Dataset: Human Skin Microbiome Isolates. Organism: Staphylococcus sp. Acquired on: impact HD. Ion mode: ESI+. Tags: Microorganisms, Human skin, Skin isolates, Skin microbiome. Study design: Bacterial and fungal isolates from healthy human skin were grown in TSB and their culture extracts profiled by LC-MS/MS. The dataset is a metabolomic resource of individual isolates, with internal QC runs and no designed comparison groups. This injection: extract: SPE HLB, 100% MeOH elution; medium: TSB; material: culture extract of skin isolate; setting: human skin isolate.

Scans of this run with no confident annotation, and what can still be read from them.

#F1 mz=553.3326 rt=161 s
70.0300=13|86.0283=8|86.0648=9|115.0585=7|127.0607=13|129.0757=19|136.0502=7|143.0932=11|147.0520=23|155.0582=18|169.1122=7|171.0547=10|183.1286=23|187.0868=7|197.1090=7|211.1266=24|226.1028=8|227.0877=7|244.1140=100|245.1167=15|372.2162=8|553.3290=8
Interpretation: Small ions: 143.0932 C5H11N4O+, 136.0502 C6H6N3O+. No formula scored well. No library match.

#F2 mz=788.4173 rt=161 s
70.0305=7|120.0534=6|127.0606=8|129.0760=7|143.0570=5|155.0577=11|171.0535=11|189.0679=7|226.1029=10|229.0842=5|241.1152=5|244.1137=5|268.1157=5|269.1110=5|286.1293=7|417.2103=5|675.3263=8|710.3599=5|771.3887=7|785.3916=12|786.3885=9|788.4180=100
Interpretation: Mass differences fit NH3 to 771.3887. No formula scored well. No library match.

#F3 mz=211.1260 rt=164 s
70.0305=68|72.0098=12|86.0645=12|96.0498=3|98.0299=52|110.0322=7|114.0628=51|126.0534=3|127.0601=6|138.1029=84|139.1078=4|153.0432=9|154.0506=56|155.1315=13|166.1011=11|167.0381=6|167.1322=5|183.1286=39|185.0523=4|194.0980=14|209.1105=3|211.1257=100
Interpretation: Mass differences fit NH3 to 194.0980. No formula scored well. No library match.

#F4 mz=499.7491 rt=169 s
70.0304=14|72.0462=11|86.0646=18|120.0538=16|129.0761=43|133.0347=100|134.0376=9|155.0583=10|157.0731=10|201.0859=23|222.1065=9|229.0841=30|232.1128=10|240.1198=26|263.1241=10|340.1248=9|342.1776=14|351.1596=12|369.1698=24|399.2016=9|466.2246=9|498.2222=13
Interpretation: No formula scored well. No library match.

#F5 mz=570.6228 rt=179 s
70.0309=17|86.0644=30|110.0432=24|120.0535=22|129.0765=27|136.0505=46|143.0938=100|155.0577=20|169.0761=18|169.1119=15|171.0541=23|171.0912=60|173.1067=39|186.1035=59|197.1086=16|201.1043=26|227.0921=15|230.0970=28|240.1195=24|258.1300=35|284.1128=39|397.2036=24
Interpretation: Small ions: 171.0912 C11H11N2+. No formula scored well. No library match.

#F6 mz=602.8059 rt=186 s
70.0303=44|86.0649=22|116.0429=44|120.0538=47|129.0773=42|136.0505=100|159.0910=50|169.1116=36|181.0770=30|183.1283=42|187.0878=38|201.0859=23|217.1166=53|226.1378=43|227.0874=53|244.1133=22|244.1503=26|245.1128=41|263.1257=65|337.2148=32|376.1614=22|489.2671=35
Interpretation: No formula scored well. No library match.

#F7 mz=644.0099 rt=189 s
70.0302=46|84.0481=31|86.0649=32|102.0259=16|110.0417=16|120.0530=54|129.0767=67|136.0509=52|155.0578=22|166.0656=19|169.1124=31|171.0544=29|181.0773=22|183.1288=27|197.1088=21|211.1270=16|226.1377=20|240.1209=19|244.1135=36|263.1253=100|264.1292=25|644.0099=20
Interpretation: Small ions: 166.0656 C12H8N+. No formula scored well. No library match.

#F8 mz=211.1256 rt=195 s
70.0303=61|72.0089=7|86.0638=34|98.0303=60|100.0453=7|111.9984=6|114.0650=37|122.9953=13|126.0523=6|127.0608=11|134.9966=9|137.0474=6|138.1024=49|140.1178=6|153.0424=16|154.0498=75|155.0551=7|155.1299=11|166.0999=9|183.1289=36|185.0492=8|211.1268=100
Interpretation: No formula scored well. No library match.

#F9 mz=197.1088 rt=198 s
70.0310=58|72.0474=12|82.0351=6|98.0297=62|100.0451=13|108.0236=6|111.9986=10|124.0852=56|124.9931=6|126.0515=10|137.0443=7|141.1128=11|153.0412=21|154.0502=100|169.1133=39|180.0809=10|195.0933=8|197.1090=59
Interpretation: Mass differences fit CO to 169.1133. No formula scored well. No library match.

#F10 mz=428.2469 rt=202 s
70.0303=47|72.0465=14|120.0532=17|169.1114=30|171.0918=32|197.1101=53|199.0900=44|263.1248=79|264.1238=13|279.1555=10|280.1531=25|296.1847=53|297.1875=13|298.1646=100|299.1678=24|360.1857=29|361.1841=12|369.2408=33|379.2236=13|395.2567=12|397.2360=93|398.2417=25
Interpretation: Small ions: 171.0918 C11H11N2+. No formula scored well. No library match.

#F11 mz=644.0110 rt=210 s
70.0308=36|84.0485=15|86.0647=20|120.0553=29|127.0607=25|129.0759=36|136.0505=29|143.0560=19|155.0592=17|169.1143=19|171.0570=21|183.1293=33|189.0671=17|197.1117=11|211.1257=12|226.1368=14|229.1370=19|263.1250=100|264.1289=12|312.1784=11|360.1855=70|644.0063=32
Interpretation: Small ions: 120.0553 C6H6N3+. No formula scored well. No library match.

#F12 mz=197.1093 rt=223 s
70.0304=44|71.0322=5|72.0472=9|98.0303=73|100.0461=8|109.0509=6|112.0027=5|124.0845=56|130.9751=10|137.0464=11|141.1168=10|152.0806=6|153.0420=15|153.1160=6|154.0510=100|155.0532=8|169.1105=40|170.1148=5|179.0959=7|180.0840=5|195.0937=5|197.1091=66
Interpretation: No formula scored well. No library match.

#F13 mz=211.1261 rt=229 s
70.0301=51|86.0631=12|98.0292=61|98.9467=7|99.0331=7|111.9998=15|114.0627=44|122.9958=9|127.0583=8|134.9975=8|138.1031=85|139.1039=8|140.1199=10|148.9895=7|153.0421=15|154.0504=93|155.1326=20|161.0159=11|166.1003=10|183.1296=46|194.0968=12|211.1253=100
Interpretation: No formula scored well. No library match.

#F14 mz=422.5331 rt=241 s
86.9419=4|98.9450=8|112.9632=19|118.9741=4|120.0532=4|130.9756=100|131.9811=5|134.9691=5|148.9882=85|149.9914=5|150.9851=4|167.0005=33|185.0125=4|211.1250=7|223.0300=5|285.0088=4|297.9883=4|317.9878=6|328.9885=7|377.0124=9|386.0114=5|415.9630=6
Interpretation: Reads as inorganic or metal-containing ion. Confidence 0.80.

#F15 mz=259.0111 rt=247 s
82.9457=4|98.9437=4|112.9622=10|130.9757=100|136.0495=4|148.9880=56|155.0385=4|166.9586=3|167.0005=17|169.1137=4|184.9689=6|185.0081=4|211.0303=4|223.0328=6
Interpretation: Reads as inorganic or metal-containing ion. This scan alone may not settle the call. Confidence 0.78.

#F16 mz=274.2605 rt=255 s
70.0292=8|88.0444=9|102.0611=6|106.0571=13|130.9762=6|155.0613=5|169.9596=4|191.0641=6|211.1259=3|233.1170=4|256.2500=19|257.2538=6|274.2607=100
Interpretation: Mass differences fit H2O to 256.2500. Small ions: 70.0292 C3H4NO+. No formula scored well. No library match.

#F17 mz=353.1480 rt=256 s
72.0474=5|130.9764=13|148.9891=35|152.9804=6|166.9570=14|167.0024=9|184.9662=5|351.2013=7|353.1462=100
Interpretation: Best ion formula, uncertain: C18H22N2NaO4+. This scan alone may not settle the call.

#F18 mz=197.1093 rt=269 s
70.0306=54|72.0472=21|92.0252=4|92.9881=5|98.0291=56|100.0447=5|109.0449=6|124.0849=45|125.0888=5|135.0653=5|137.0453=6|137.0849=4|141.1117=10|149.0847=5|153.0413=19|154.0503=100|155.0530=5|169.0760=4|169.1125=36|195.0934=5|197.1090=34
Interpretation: No formula scored well. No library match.

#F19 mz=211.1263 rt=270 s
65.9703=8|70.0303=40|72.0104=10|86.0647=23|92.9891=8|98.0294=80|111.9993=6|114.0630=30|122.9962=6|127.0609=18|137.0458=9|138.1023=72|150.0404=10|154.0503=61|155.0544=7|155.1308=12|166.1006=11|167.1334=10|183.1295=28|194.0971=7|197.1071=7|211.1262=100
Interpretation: No formula scored well. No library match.

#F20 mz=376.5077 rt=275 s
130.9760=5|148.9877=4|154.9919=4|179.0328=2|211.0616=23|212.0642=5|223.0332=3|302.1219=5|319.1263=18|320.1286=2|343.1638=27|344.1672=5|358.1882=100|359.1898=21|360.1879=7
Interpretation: Reads as inorganic or metal-containing ion. This scan alone may not settle the call. Confidence 0.78.

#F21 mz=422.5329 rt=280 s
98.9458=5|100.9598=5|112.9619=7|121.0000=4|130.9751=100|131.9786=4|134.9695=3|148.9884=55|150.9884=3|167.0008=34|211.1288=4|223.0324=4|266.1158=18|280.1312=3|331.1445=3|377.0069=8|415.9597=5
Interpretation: Reads as inorganic or metal-containing ion. This scan alone may not settle the call. Confidence 0.78.

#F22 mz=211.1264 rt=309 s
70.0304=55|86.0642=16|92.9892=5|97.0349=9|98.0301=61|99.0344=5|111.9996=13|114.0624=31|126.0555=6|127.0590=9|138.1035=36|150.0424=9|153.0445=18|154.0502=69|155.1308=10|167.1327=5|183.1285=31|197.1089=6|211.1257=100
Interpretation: No formula scored well. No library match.
